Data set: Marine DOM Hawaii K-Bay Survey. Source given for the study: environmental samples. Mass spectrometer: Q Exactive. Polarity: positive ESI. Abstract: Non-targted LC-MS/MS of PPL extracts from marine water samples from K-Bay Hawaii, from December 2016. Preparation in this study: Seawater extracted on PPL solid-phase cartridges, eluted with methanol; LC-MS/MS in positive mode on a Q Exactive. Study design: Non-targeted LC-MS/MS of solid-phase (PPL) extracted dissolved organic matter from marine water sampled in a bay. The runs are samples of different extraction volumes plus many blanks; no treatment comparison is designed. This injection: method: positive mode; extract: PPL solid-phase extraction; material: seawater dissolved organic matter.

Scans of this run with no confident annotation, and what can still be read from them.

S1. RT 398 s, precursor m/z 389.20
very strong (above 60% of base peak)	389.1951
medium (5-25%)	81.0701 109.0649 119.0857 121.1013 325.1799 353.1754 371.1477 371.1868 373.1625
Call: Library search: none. No confident formula. Low-mass fragments fit 121.1013 C9H13+, 119.0857 C9H11+, 109.0649 C7H9O+, 81.0701 C6H9+.

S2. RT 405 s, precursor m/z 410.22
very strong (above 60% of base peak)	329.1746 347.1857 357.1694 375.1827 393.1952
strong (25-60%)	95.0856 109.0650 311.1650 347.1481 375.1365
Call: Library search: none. No confident formula. Low-mass fragments fit 109.0650 C7H9O+, 95.0856 C7H11+.

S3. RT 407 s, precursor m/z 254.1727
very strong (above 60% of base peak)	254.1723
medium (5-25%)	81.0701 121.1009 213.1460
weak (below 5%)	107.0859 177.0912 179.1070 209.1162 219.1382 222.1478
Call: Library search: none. No confident formula.

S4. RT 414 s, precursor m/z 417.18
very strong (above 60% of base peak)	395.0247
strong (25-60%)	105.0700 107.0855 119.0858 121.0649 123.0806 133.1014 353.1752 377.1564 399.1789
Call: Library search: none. No confident formula. Low-mass fragments fit 133.1014 C10H13+, 123.0806 C8H11O+, 121.0649 C8H9O+, 119.0858 C9H11+, 107.0855 C8H11+, 105.0700 C8H9+.

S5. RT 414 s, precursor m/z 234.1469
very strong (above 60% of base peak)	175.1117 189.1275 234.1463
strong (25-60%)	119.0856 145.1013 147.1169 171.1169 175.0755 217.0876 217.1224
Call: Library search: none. No confident formula. Low-mass fragments fit 119.0856 C9H11+.

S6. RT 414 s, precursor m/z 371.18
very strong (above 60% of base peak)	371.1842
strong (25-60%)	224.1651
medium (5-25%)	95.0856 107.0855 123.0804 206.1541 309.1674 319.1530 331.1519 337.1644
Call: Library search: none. No confident formula. Low-mass fragments fit 123.0804 C8H11O+, 107.0855 C8H11+, 95.0856 C7H11+.

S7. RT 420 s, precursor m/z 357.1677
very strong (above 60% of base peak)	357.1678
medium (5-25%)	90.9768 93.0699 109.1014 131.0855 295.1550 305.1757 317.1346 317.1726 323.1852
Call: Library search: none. No confident formula. Low-mass fragments fit 131.0855 C10H11+, 109.1014 C8H13+, 93.0699 C7H9+.

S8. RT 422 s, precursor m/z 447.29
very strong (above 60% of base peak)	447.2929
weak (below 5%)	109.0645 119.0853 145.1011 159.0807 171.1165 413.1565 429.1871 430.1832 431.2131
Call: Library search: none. No confident formula. Low-mass fragments fit 171.1165 C13H15+, 145.1011 C11H13+, 119.0853 C9H11+.

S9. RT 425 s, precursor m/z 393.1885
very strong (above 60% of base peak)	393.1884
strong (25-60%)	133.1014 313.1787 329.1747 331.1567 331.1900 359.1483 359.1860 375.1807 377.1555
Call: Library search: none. No confident formula. Low-mass fragments fit 133.1014 C10H13+.

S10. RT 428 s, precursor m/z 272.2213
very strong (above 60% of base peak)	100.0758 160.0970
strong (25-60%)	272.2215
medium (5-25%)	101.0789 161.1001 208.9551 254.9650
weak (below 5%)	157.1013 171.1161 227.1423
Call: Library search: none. No confident formula. Low-mass fragments fit 160.0970 C7H14NO3+, 100.0758 C5H10NO+.

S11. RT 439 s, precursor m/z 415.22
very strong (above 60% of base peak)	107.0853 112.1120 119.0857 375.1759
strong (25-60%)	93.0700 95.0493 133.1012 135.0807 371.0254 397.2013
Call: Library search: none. No confident formula. Low-mass fragments fit 135.0807 C9H11O+, 133.1012 C10H13+, 119.0857 C9H11+, 112.1120 C7H14N+, 107.0853 C8H11+, 95.0493 C6H7O+, 93.0700 C7H9+.

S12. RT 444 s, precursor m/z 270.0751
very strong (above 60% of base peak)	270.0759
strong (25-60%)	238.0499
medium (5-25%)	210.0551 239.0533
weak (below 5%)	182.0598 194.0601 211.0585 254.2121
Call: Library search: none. No confident formula.

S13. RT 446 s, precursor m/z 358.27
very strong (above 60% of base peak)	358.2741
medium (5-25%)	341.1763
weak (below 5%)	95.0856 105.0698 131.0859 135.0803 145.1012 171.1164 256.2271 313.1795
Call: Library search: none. No confident formula. Low-mass fragments fit 145.1012 C11H13+, 131.0859 C10H11+, 105.0698 C8H9+, 95.0856 C7H11+.

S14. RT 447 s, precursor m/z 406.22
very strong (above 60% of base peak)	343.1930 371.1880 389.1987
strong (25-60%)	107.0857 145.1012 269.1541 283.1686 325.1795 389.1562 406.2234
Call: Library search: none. No confident formula. Low-mass fragments fit 145.1012 C11H13+, 107.0857 C8H11+.

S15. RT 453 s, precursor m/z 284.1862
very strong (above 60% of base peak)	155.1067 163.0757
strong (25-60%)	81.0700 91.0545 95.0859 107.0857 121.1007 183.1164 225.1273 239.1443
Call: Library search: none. No confident formula. Low-mass fragments fit 155.1067 C9H15O2+, 121.1007 C9H13+, 107.0857 C8H11+, 95.0859 C7H11+, 91.0545 C7H7+, 81.0700 C6H9+. Commonly read as 91.0545 (benzyl or tropylium), though other structures fit.

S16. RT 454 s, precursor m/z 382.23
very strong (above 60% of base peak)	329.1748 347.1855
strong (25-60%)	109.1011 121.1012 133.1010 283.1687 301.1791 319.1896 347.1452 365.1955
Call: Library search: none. No confident formula. Low-mass fragments fit 133.1010 C10H13+, 121.1012 C9H13+, 109.1011 C8H13+.

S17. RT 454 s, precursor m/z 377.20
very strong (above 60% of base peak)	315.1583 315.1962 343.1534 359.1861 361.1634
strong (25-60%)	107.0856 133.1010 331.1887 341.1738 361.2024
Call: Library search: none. No confident formula. Low-mass fragments fit 133.1010 C10H13+, 107.0856 C8H11+.

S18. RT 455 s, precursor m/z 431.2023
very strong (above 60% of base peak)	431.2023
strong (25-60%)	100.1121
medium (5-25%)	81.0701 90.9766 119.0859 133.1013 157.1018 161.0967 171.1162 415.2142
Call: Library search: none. No confident formula. Low-mass fragments fit 171.1162 C13H15+, 157.1018 C12H13+, 133.1013 C10H13+, 119.0859 C9H11+, 100.1121 C6H14N+, 81.0701 C6H9+.

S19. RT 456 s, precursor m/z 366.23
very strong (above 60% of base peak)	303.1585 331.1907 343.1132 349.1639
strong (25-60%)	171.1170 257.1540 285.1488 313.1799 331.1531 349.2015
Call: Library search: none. No confident formula. Low-mass fragments fit 171.1170 C13H15+.

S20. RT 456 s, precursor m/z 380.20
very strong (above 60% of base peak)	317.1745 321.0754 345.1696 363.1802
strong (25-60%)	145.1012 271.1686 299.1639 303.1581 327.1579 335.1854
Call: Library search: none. No confident formula. Low-mass fragments fit 145.1012 C11H13+.

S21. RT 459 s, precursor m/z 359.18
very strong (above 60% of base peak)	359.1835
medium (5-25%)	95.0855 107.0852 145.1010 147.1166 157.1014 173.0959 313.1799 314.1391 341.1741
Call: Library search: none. No confident formula. Low-mass fragments fit 157.1014 C12H13+, 147.1166 C11H15+, 145.1010 C11H13+, 107.0852 C8H11+, 95.0855 C7H11+.

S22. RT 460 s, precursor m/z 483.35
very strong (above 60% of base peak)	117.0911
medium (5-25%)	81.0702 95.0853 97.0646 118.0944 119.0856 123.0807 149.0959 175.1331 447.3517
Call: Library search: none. No confident formula. Low-mass fragments fit 123.0807 C8H11O+, 119.0856 C9H11+, 117.0911 C6H13O2+, 95.0853 C7H11+, 81.0702 C6H9+.

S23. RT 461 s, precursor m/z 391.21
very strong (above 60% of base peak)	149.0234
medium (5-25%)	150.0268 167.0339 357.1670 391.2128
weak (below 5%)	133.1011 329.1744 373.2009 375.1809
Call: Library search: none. No confident formula.

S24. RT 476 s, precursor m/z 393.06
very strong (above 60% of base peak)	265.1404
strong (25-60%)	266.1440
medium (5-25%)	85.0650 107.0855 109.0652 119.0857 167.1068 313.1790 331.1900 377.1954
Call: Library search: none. No confident formula. Low-mass fragments fit 119.0857 C9H11+, 109.0652 C7H9O+, 107.0855 C8H11+, 85.0650 C5H9O+.

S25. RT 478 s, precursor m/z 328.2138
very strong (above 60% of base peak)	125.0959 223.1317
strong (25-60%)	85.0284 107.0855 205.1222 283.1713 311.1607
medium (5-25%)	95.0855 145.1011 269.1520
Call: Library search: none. No confident formula. Low-mass fragments fit 107.0855 C8H11+, 95.0855 C7H11+, 85.0284 C4H5O2+.

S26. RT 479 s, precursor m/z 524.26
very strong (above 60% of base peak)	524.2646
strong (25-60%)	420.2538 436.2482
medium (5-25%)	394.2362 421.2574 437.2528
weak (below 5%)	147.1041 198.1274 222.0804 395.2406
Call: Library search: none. No confident formula.

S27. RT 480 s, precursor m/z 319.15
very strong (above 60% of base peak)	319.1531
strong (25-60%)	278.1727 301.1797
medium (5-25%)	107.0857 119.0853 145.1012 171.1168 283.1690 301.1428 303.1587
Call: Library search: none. No confident formula. Low-mass fragments fit 145.1012 C11H13+, 119.0853 C9H11+, 107.0857 C8H11+.

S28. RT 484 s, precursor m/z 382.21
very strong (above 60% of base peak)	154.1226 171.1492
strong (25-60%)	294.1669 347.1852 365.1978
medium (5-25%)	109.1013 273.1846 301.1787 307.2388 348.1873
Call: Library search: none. No confident formula. Low-mass fragments fit 154.1226 C9H16NO+, 109.1013 C8H13+.

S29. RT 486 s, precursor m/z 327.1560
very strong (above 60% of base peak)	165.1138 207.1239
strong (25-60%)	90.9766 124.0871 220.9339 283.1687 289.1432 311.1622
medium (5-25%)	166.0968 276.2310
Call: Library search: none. No confident formula. Low-mass fragments fit 166.0968 C8H12N3O+.

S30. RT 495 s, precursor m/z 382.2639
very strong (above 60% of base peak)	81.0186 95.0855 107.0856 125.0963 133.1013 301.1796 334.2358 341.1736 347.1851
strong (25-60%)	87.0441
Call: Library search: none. No confident formula. Low-mass fragments fit 133.1013 C10H13+, 125.0963 C8H13O+, 107.0856 C8H11+, 95.0855 C7H11+, 87.0441 C4H7O2+.

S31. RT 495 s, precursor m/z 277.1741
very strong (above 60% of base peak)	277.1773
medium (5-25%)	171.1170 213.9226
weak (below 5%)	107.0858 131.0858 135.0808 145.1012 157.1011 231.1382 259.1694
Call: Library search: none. No confident formula. Low-mass fragments fit 171.1170 C13H15+, 157.1011 C12H13+, 145.1012 C11H13+, 131.0858 C10H11+, 107.0858 C8H11+.

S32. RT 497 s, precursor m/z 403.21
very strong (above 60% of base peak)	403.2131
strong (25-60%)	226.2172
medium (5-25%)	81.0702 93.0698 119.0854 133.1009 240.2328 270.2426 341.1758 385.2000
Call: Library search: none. No confident formula. Low-mass fragments fit 133.1009 C10H13+, 119.0854 C9H11+, 93.0698 C7H9+, 81.0702 C6H9+.

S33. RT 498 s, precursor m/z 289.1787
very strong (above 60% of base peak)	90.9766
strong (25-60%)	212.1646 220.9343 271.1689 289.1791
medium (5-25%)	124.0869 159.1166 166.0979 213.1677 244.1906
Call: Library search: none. No confident formula. Low-mass fragments fit 159.1166 C12H15+, 124.0869 C6H10N3+.

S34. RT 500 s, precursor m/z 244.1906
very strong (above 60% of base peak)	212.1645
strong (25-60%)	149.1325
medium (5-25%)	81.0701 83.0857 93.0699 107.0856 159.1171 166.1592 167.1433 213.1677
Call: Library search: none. No confident formula. Low-mass fragments fit 167.1433 C11H19O+, 166.1592 C11H20N+, 83.0857 C6H11+, 81.0701 C6H9+.
